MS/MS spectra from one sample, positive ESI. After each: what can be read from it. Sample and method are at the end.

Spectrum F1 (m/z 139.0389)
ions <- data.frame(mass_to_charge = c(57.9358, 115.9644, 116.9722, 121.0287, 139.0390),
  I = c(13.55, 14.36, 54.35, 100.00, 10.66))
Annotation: Tentatively Salicylic acid, O=C(O)c1ccccc1O or a related isomer (C7H6O3, [M+H]+). RT 39.1 min.
Annotated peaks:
139.0390: C7H7O3+ precursor
121.0287: C7H5O2+
Candidates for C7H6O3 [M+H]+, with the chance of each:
Salicylic acid, O=C(O)c1ccccc1O: 0.36
something else: 0.64

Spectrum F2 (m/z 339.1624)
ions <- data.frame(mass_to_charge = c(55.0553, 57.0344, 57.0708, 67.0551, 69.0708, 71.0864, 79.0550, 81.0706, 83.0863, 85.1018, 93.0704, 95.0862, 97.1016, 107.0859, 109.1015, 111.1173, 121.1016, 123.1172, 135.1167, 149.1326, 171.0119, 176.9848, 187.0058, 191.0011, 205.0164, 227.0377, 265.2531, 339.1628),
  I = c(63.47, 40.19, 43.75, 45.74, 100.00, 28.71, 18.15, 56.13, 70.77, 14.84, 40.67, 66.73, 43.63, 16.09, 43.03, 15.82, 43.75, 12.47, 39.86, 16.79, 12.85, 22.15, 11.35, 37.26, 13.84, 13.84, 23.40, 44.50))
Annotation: Low-mass fragments fit 123.1172 C9H15+, 121.1016 C9H13+, 111.1173 C8H15+, 109.1015 C8H13+, 107.0859 C8H11+, 97.1016 C7H13+, 95.0862 C7H11+, 93.0704 C7H9+, 85.1018 C6H13+, 83.0863 C6H11+, 81.0706 C6H9+, 79.0550 C6H7+, 71.0864 C5H11+. No formula scored well. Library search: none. RT 42.8 min.

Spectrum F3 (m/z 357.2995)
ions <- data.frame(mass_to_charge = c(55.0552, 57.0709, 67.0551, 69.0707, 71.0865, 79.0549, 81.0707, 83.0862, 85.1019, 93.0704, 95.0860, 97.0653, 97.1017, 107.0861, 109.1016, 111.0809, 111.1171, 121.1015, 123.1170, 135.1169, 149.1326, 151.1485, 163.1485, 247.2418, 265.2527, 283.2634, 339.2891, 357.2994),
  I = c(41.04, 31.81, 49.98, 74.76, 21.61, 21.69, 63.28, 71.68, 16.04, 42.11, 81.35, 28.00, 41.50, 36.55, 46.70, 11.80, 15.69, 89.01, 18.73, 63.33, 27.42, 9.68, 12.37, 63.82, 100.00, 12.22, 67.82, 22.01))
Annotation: Composition C21H41O4+; not identified further. Likely class: Glycerolipids. RT 42.8 min.
Annotated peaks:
357.2994: C21H41O4+ precursor
283.2634: C18H35O2+
163.1485: C12H19+
151.1485: C11H19+
149.1326: C11H17+
135.1169: C10H15+
123.1170: C9H15+
121.1015: C9H13+
111.1171: C8H15+
111.0809: C7H11O+
109.1016: C8H13+
107.0861: C8H11+
97.1017: C7H13+
97.0653: C6H9O+
95.0860: C7H11+
93.0704: C7H9+
85.1019: C6H13+
83.0862: C6H11+
81.0707: C6H9+
79.0549: C6H7+
71.0865: C5H11+
69.0707: C5H9+
67.0551: C5H7+
57.0709: C4H9+
55.0552: C4H7+

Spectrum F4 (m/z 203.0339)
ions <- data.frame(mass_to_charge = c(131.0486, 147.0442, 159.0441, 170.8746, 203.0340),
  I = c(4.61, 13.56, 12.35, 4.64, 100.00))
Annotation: [M+H]+ of C11H6O4; probably Bergaptol, O=c1ccc2c(O)c3ccoc3cc2o1 or a near isomer. Likely class: Coumarins and derivatives. RT 39.6 min.
Annotated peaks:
203.0340: C11H7O4+ precursor
159.0441: C10H7O2+
147.0442: C9H7O2+
Candidates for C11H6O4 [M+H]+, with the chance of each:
Bergaptol, O=c1ccc2c(O)c3ccoc3cc2o1: 0.44
Xanthotoxol, O=c1ccc2cc3ccoc3c(O)c2o1: 0.10
Isobergaptol, O=c1ccc2c(O)cc3occc3c2o1: 0.06
Heratomol, O=c1ccc2cc(O)c3occc3c2o1: 0.05
something else: 0.35

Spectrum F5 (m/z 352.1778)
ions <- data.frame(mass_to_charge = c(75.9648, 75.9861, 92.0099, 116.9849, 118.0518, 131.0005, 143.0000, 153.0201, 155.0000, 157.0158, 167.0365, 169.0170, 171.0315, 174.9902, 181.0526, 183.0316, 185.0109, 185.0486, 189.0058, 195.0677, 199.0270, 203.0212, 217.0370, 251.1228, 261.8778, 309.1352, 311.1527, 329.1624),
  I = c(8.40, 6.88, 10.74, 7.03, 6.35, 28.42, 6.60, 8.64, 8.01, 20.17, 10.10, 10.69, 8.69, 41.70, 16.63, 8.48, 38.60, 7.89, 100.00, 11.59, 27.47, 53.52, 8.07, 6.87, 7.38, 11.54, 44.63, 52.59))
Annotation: Likely metal adduct ion. RT 41.6 min.

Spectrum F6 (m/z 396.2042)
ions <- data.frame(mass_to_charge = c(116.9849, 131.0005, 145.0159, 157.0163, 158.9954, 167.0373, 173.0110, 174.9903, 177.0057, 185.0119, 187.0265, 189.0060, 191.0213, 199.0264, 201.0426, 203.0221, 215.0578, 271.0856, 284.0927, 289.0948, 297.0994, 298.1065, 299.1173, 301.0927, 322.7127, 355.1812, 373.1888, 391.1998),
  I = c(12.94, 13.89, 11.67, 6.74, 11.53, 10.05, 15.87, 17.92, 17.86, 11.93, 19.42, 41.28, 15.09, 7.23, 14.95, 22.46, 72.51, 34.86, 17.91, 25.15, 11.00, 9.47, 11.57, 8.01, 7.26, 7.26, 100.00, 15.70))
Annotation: Likely metal adduct ion. RT 38.3 min.

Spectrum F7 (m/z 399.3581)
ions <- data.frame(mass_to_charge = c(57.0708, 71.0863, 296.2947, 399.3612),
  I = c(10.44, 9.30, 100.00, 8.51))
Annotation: Composition C23H47N2O3+; not identified further. RT 39.1 min.

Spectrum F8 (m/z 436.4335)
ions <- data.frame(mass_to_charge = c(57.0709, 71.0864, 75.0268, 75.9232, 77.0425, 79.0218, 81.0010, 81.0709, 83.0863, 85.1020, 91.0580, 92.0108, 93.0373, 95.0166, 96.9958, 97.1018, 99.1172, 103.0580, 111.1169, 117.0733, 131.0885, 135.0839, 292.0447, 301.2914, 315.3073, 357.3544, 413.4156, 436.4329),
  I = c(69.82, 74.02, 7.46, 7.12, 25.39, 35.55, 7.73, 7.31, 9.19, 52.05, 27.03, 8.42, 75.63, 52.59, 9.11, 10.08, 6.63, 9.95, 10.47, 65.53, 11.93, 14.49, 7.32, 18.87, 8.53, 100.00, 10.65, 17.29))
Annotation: Low-mass fragments fit 111.1169 C8H15+, 99.1172 C7H15+, 97.1018 C7H13+, 85.1020 C6H13+, 83.0863 C6H11+. No formula scored well. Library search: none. RT 36.7 min.

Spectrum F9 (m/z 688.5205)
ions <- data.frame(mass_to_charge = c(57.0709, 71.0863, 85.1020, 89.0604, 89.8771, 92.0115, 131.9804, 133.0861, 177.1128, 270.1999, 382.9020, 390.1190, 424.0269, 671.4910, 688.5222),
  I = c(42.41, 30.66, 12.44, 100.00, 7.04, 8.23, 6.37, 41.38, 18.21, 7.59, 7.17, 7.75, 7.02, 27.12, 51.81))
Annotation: Tentatively CCCCCCCCCCCCOCCOCCOCCOCCOCCOCCOCCOCCOCCOCCOCCO or a related isomer (C34H70O12, [M+NH4]+). Likely class: Organooxygen compounds. RT 38.3 min.
Annotated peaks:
688.5222: C34H74NO12+ precursor
177.1128: C8H17O4+
133.0861: C6H13O3+
89.0604: C4H9O2+
85.1020: C6H13+
71.0863: C5H11+
57.0709: C4H9+
Candidates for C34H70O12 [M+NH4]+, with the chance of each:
CCCCCCCCCCCCOCCOCCOCCOCCOCCOCCOCCOCCOCCOCCOCCO: 0.54
something else: 0.46

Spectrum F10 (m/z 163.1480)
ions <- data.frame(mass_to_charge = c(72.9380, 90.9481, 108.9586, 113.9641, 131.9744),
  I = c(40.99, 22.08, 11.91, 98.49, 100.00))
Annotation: Composition C12H19+; not identified further. This scan alone may not settle the call. Some main peaks are unassigned, so the spectrum may be mixed. RT 36.5 min.

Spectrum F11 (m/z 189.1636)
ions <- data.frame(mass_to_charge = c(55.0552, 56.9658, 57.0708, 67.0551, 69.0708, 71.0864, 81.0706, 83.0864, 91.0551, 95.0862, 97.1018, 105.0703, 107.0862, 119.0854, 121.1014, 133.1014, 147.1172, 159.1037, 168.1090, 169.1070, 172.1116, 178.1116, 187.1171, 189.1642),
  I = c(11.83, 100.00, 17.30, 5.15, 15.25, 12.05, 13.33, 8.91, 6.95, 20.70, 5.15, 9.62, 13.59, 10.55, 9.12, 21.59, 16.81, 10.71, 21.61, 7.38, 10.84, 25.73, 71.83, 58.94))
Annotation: Composition C14H21+; not identified further. Another ion of the same compound would help confirm this. Some main peaks are unassigned, so the spectrum may be mixed. RT 38.3 min.

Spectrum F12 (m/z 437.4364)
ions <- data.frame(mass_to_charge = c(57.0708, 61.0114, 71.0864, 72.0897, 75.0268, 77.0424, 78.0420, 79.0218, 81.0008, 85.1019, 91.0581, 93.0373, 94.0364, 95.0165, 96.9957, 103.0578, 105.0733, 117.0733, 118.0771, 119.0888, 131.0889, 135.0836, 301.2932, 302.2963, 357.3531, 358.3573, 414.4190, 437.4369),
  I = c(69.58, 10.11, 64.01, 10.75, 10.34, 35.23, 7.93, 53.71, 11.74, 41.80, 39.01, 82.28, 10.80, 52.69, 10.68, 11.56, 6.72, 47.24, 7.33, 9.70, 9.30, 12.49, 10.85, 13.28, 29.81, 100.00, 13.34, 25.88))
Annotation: Low-mass fragments fit 85.1019 C6H13+. No formula scored well. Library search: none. RT 41.7 min.

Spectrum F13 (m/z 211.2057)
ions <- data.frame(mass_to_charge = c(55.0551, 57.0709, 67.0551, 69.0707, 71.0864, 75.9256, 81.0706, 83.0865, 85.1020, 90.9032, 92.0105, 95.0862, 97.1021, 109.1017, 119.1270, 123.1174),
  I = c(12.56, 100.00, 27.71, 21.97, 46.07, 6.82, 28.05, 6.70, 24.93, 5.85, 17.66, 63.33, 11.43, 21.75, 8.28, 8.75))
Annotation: Tentatively Myristic acid, CCCCCCCCCCCCCC(=O)O or a related isomer (C14H28O2, [M+H-H2O]+). Likely class: Fatty Acyls. RT 40.7 min.
Annotated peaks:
123.1174: C9H15+
109.1017: C8H13+
97.1021: C7H13+
95.0862: C7H11+
85.1020: C6H13+
83.0865: C6H11+
81.0706: C6H9+
71.0864: C5H11+
69.0707: C5H9+
67.0551: C5H7+
57.0709: C4H9+
55.0551: C4H7+
Candidates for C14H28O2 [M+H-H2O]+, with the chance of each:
Myristic acid, CCCCCCCCCCCCCC(=O)O: 0.67
2-hydroxytetradecan-5-one, CCCCCCCCCC(=O)CCC(C)O: 0.08
1-hydroxytetradecan-4-one, CCCCCCCCCCC(=O)CCCO: 0.05
something else: 0.20

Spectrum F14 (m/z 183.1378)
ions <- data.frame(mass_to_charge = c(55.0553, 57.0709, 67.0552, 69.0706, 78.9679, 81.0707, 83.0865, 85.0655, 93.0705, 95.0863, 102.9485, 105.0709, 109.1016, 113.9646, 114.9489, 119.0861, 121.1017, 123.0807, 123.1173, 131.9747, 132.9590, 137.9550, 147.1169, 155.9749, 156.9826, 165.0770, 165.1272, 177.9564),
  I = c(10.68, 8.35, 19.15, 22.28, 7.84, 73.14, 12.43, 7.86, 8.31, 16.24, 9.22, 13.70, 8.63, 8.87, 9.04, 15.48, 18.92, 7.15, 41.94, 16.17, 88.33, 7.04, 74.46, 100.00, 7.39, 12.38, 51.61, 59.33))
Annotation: Composition C11H19O2+; not identified further. RT 38.3 min.
Annotated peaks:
165.1272: C11H17O+
147.1169: C11H15+
123.1173: C9H15+
123.0807: C8H11O+
121.1017: C9H13+
119.0861: C9H11+
109.1016: C8H13+
105.0709: C8H9+
95.0863: C7H11+
93.0705: C7H9+
85.0655: C5H9O+
83.0865: C6H11+
81.0707: C6H9+
69.0706: C5H9+
67.0552: C5H7+
57.0709: C4H9+
55.0553: C4H7+

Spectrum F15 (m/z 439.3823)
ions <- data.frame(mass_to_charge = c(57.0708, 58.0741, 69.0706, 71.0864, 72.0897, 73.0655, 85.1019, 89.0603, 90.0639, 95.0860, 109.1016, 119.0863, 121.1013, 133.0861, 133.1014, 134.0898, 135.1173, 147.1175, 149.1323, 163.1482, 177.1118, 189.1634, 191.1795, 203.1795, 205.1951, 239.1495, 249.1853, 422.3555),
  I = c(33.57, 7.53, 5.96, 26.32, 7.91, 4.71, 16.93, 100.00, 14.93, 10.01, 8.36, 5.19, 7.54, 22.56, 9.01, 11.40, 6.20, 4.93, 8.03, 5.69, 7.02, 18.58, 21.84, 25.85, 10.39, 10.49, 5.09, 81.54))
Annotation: Ion C23H52NO6+, likely [M+NH4]+ of C23H48O6; structure open. Likely class: Organooxygen compounds. The selected precursor is its M+1 isotope peak. RT 41.6 min.

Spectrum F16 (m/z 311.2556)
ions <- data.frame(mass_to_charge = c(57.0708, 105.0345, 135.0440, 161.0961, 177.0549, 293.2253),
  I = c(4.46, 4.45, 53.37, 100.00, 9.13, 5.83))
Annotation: Composition C17H36NaO3+; not identified further. Another ion of the same compound would help confirm this. RT 41.4 min.

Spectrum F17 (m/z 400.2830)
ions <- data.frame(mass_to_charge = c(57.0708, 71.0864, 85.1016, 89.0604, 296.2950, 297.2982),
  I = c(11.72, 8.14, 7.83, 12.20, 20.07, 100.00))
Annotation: Low-mass fragments fit 89.0604 C4H9O2+, 85.1016 C6H13+, 71.0864 C5H11+. No formula scored well. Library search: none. RT 38.0 min.

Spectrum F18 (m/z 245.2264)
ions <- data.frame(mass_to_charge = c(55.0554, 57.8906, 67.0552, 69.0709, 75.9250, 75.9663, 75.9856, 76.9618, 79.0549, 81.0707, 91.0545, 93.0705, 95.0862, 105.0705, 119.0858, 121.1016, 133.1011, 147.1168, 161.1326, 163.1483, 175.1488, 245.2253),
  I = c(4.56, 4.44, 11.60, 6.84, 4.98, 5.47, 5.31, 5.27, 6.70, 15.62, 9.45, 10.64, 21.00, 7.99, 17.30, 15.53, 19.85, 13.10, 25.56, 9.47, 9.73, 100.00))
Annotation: Low-mass fragments fit 121.1016 C9H13+, 119.0858 C9H11+, 105.0705 C8H9+, 95.0862 C7H11+, 93.0705 C7H9+, 91.0545 C7H7+, 81.0707 C6H9+, 79.0549 C6H7+. No formula scored well. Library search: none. RT 39.5 min.

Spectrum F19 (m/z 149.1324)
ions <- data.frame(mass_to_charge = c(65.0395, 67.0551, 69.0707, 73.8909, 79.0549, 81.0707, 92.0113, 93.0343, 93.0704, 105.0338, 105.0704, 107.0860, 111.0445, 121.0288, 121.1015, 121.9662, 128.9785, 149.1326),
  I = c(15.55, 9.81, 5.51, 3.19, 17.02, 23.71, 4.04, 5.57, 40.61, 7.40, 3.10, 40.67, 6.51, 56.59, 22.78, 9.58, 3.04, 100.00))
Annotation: Composition C11H17+; not identified further. Possibly formed in the source. RT 37.1 min.
Annotated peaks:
149.1326: C11H17+ precursor
121.1015: C9H13+
107.0860: C8H11+
105.0704: C8H9+
93.0704: C7H9+
81.0707: C6H9+
79.0549: C6H7+
69.0707: C5H9+
67.0551: C5H7+
65.0395: C5H5+

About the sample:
MS platform: Q Exactive
Method: iterative inclusion list acquisition
Material: sewage sludge
Project: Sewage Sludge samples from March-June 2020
